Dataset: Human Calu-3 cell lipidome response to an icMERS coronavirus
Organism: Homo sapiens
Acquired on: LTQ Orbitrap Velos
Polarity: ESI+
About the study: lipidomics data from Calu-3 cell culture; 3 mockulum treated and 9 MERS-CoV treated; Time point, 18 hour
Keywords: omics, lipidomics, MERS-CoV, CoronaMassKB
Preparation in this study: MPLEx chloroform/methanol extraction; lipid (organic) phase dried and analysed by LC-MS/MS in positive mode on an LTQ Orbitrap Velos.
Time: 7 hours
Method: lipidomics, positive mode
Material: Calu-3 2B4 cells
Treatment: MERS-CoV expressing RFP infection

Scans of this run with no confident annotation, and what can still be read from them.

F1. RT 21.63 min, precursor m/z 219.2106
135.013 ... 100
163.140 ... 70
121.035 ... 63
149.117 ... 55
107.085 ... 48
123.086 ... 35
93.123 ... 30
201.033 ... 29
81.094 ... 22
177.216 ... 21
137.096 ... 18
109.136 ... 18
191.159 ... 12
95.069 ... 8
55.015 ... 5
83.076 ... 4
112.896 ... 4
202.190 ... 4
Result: The ion is C16H27+. A better scan would help confirm this. Much of the strong signal is not assigned to this ion.

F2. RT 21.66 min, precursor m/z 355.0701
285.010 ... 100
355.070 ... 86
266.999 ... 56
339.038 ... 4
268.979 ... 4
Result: Likely siloxane background ion.

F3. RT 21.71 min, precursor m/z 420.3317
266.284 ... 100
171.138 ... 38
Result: Best ion formula, uncertain: C22H46NO6+.
Assigned peaks: 266.284 C18H36N+; 171.138 C10H19O2+

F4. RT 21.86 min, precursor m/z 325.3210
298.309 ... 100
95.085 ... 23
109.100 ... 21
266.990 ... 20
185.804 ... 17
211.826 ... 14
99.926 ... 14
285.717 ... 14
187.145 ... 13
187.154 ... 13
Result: Best ion formula, uncertain: C20H41N2O+. A better scan would help confirm this.
Assigned peaks: 298.309 C19H40NO+; 109.100 C8H13+; 95.085 C7H11+

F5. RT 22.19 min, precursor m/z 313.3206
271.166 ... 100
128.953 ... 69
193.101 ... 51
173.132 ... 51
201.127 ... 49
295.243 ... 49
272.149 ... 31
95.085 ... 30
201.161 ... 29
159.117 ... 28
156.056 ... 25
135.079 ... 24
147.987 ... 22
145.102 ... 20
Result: Best ion formula, uncertain: C19H41N2O+. A better scan would help confirm this.

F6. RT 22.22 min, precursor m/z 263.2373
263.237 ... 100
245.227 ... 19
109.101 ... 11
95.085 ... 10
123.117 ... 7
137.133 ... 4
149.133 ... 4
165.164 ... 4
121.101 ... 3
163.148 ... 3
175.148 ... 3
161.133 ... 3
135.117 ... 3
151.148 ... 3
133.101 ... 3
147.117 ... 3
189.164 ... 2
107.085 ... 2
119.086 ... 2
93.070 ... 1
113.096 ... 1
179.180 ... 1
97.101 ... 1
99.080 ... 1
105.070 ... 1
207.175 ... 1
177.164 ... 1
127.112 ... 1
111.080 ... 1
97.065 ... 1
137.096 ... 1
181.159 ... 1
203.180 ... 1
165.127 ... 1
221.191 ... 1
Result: Probably FA 18:2, C18H32O2, as [M+H-H2O]+.
Assigned peaks: 263.237 C18H31O+ (precursor); 245.227 C18H29+; 207.175 C14H23O+; 189.164 C14H21+; 179.180 C13H23+; 177.164 C13H21+; 175.148 C13H19+; 165.164 C12H21+; 163.148 C12H19+; 161.133 C12H17+; 151.148 C11H19+; 149.133 C11H17+; 147.117 C11H15+; 137.133 C10H17+; 135.117 C10H15+; 133.101 C10H13+; 127.112 C8H15O+; 123.117 C9H15+; 121.101 C9H13+; 119.086 C9H11+; 113.096 C7H13O+; 111.080 C7H11O+; 109.101 C8H13+; 107.085 C8H11+; 105.070 C8H9+; 99.080 C6H11O+; 97.101 C7H13+; 95.085 C7H11+; 93.070 C7H9+

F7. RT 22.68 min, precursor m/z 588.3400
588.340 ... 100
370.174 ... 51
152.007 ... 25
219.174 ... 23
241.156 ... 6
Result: Likely CC(C)(C)c1cc(Cn2c(=O)[nH]c(=O)n(Cc3cc(C(C)(C)C)c(O)c(C(C)(C)C)c3)c2=O)cc(C(C)(C)C)c1O (C33H47N3O5, [M+Na]+). Class: Benzene and substituted derivatives.
Structure candidates for C33H47N3O5 [M+Na]+, most likely first: CC(C)(C)c1cc(Cn2c(=O)[nH]c(=O)n(Cc3cc(C(C)(C)C)c(O)c(C(C)(C)C)c3)c2=O)cc(C(C)(C)C)c1O 0.75; none of these 0.25
Assigned peaks: 588.340 C33H47N3NaO5+ (precursor); 370.174 C18H25N3NaO4+; 241.156 C15H22NaO+; 219.174 C15H23O+; 152.007 C3H3N3NaO3+

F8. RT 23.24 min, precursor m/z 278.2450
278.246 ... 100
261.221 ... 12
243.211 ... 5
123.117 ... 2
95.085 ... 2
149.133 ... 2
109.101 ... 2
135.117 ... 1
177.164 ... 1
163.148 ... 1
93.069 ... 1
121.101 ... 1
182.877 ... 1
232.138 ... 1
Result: Best ion formula, uncertain: C16H33NNaO+. Another ion of the same compound would help confirm this.

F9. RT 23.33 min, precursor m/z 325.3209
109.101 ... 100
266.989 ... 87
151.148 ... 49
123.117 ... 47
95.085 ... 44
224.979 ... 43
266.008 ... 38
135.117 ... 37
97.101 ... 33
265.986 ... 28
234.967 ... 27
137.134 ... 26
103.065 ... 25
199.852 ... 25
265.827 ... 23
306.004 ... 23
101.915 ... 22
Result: Best ion formula, uncertain: C20H41N2O+. A better scan would help confirm this.

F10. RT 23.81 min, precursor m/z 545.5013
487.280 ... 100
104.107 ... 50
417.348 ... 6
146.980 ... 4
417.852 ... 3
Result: Best ion formula, uncertain: C33H66N2NaO2+. Another ion of the same compound would help confirm this. Much of the strong signal is not assigned to this ion.

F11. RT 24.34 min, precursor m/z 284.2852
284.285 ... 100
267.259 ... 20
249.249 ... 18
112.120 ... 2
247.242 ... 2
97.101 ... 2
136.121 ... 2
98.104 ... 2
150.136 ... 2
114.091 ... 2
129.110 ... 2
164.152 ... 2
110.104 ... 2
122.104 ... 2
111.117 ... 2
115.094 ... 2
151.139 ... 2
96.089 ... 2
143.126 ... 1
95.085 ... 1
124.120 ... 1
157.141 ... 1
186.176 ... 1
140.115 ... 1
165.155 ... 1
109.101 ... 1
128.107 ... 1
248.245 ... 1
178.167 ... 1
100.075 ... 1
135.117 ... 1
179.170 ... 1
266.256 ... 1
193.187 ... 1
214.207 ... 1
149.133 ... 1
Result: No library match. No confident formula. Neutral losses: NH3 to 267.259, H2O + NH3 to 249.249.

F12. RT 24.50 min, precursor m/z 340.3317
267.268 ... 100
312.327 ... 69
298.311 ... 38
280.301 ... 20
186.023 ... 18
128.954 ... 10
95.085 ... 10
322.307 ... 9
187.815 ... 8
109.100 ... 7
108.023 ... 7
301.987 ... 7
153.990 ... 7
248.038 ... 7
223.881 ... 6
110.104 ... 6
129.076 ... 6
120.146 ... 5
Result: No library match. Formula candidates: C20H42N3O+ (score 0.55, explains 47%). Top candidate: [M+H]+ of C20H41N3O. If C20H42N3O+: fragment formulas: 298.311 C19H40NO+, 280.301 C19H38N+, 267.268 C18H35O+, 109.100 C8H13+, 95.085 C7H11+.

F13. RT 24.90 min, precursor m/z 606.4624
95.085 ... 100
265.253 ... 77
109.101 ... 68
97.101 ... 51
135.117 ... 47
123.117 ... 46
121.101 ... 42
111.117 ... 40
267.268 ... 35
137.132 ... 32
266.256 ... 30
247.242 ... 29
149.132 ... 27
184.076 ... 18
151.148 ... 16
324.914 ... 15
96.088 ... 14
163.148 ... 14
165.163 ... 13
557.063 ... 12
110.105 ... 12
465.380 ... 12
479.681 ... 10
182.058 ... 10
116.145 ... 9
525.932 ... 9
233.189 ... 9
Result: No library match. Formula candidates: C38H60N3O3+ (score 0.38, explains 86%). Low-mass fragments fit 165.163 C12H21+, 163.148 C12H19+, 151.148 C11H19+, 149.132 C11H17+, 137.132 C10H17+, 135.117 C10H15+, 123.117 C9H15+, 121.101 C9H13+, 111.117 C8H15+, 109.101 C8H13+, 97.101 C7H13+, 95.085 C7H11+.

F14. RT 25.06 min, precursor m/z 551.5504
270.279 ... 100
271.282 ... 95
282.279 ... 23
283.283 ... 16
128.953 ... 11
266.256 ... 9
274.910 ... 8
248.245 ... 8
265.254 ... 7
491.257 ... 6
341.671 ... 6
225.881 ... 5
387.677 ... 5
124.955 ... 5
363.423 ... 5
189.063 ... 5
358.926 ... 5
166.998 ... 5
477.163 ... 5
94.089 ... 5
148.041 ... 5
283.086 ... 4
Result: Best ion formula, uncertain: C35H71N2O2+.
Structure candidates for C35H70N2O2 [M+H]+, most likely first: N-[(heptadecanoylamino)methyl]heptadecanamide, CCCCCCCCCCCCCCCCC(=O)NCNC(=O)CCCCCCCCCCCCCCCC 0.50; none of these 0.50
Assigned peaks: 282.279 C18H36NO+; 270.279 C17H36NO+

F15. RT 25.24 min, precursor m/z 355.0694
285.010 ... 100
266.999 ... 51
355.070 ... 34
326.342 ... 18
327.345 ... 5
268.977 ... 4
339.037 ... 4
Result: Likely siloxane background ion.

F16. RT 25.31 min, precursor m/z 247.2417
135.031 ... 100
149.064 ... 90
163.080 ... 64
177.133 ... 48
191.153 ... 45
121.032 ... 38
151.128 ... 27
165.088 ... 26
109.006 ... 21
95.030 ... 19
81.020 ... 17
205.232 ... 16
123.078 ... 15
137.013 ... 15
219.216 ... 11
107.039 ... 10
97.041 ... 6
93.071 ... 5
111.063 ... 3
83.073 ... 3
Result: The ion is C18H31+. A better scan would help confirm this. Much of the strong signal is not assigned to this ion.
